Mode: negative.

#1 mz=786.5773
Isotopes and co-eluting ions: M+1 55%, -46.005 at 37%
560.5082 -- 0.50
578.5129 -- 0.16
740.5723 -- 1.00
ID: Ion formula probably C43H80NO11-. This scan alone may not settle the call. Observed at 505 s. CE 30.

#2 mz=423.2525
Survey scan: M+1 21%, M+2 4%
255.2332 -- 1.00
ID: [M-H]- of C20H41O7P; a weak lead is CCCCCCCCCCCCCCCC(=O)OCC(O)COP(=O)(O)OC or something close to it. Observed at 506 s. CE 30.
Possible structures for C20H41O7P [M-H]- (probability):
  CCCCCCCCCCCCCCCC(=O)OCC(O)COP(=O)(O)OC: 55%
  CCCCCCCCCCCCCCCC(=O)OC(CO)COP(=O)(O)OC (in silico): 4%
  (2-methoxy-3-phosphonooxypropyl) hexadecanoate, CCCCCCCCCCCCCCCC(=O)OCC(COP(=O)(O)O)OC: 4%
  something else: 37%

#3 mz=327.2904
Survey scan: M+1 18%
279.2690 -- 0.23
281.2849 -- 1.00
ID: Precursor loses CH2O2 to 281.2849. Ion formula C20H39O3-; adduct and structure open. Observed at 507 s. CE 30.

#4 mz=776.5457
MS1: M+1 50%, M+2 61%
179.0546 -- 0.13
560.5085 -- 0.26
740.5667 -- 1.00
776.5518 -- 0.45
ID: Precursor loses HCl to 740.5667. Likely the lipid HexCer 36:2;O3 (C42H79NO9, [M+Cl]-). This ion alone may not settle the call. Observed at 509 s. CE 30.

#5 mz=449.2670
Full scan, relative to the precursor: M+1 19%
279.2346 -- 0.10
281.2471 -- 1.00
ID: Likely formula C22H43O7P ([M-H]-, ion C22H42O7P-). This scan alone may not settle the call. Observed at 510 s. CE 30.
Possible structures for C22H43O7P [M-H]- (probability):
  CCCCCCCCC=CCCCCCCCC(=O)OCC(O)COP(=O)(O)OC: 43%
  CCCCCCCCC=CCCCCCCCC(=O)OC(CO)COP(=O)(O)OC: 15%
  (2-methoxy-3-phosphonooxypropyl) (Z)-octadec-9-enoate, CCCCCCCCC=CCCCCCCCC(=O)OCC(COP(=O)(O)O)OC: 4%
  something else: 38%

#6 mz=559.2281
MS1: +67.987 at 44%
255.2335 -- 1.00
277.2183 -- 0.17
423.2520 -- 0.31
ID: Ion formula probably C24H39F3O9P-. This ion alone may not settle the call. Observed at 510 s. CE 30.

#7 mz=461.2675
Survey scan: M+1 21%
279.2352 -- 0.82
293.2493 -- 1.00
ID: Likely formula C23H43O7P ([M-H]-, ion C23H42O7P-). Observed at 511 s. CE 30.
Possible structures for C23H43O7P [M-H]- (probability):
  CCCCCC=CCC=CCCCCCCCC(=O)OCC(O)COP(=O)(O)OCC: 29%
  something else: 71%

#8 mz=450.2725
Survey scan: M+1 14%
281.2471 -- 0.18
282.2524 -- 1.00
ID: Ion formula C22H42O7P-; adduct and structure open. What was isolated is the M+1 isotope of that ion. Observed at 512 s. CE 30.

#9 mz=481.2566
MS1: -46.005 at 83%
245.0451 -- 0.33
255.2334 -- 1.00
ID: Ion formula C22H42O9P-; adduct and structure open. Class: Glycerophospholipids. This scan alone may not settle the call. Observed at 512 s. CE 30.

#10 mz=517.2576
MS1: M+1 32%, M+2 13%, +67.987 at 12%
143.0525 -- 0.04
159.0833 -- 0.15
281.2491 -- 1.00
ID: Likely formula C22H43O7P ([M-H+HCOONa]-, ion C23H43NaO9P-). This ion alone may not settle the call. Observed at 513 s. CE 30.

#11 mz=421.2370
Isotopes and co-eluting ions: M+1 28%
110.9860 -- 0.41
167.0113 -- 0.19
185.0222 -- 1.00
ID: Likely formula C20H39O7P ([M-H]-, ion C20H38O7P-). Class: Glycerophospholipids. Observed at 513 s. CE 30.
Possible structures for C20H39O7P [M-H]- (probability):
  CCCCCCC=CCCCCCCCC(=O)OCC(O)COP(=O)(O)OC (in silico): 16%
  something else: 84%

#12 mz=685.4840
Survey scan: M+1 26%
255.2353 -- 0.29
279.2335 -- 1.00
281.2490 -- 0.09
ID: Likely formula C38H71O8P ([M-H]-, ion C38H70O8P-). Observed at 514 s. CE 30.
Possible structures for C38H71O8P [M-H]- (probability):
  CCCCCC=CCC=CCCCCCCCC(=O)OCC(COP(=O)(O)OC)OC(=O)CCCCCCCCCCCCCCC (in silico): 13%
  CCCCCCC=CCCCCCCCC(=O)OCC(COP(=O)(O)OC)OC(=O)CCCCCCCC=CCCCCCCCC: 11%
  CCCCCCCC=CCCCCCCCC(=O)OCC(COP(=O)(O)OC)OC(=O)CCCCCCCC=CCCCCCCC: 4%
  something else: 72%

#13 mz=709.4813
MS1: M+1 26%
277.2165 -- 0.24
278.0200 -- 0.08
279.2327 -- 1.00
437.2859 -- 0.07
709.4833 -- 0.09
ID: Likely CCCCCC=CCC=CCCCCCCCC(=O)OCC(COP(=O)(O)OC)OC(=O)CCCCCCCC=CCC=CCCCCC or a close isomer (C40H71O8P, [M-H]-). Observed at 521 s. CE 30.
Possible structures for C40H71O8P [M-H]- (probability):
  CCCCC=CCC=CCCCCCCCC(=O)OCC(COP(=O)(O)OCC)OC(=O)CCCCCCCC=CCC=CCCCCC: 30%
  CCCCCC=CCC=CCCCCCCCC(=O)OCC(COP(=O)(O)OC)OC(=O)CCCCCCCC=CCC=CCCCCC: 8%
  CCC=CCC=CCC=CCCCCCCCC(=O)OC(COC(=O)CCCCCCCC=CCCCCCCC)COP(=O)(O)OCC: 5%
  CCCC=CCC=CCCCCCCCC(=O)OCC(COP(=O)(O)OCCC)OC(=O)CCCCCCCC=CCC=CCCCCC: 4%
  CCC=CCC=CCC=CCCCCCCCC(=O)OC(COC(=O)CCCCCCCC=CCCCCCCCC)COP(=O)(O)OC: 4%
  something else: 49%

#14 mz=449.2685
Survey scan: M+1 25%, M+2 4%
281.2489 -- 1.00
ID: [M-H]- of C22H43O7P; a weak lead is CCCCCCCCC=CCCCCCCCC(=O)OCC(O)COP(=O)(O)OC or something close to it. Class: Glycerophospholipids. Observed at 522 s. CE 30.
Possible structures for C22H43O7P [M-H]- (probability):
  CCCCCCCCC=CCCCCCCCC(=O)OCC(O)COP(=O)(O)OC: 34%
  CCCCCCCCC=CCCCCCCCC(=O)OC(CO)COP(=O)(O)OC: 19%
  (2-methoxy-3-phosphonooxypropyl) (Z)-octadec-9-enoate, CCCCCCCCC=CCCCCCCCC(=O)OCC(COP(=O)(O)O)OC: 4%
  something else: 43%

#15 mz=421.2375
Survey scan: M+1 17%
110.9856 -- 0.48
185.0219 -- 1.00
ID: Likely formula C20H39O7P ([M-H]-, ion C20H38O7P-). Observed at 524 s. CE 30.
Possible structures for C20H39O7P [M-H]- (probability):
  CCCCCCC=CCCCCCCCC(=O)OCC(O)COP(=O)(O)OC (in silico): 14%
  something else: 86%

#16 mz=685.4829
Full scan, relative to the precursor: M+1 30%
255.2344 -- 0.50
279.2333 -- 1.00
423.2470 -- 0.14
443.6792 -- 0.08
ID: Likely formula C38H71O8P ([M-H]-, ion C38H70O8P-). This scan alone may not settle the call. Observed at 524 s. CE 30.
Possible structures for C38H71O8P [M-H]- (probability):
  CCCCCC=CCC=CCCCCCCCC(=O)OC(COC(=O)CCCCCCCCCCCCCCC)COP(=O)(O)OC: 27%
  CCCCCC=CCC=CCCCCCCCC(=O)OCC(COP(=O)(O)OC)OC(=O)CCCCCCCCCCCCCCC (in silico): 3%
  something else: 70%

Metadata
Organism or sample type: Ipomoea batatas
MS platform: Shimadzu LCMS-9030
Sample: method: reversed-phase C18, negative mode, Shimadzu LCMS-9030 qTOF; material: leaves; strain: Blesbok; extract: 80% methanol; chromatography: Reversed phase; Shim pack Velox C18 (100 x 2.1 mm, 2.7 um); number: 1
Title: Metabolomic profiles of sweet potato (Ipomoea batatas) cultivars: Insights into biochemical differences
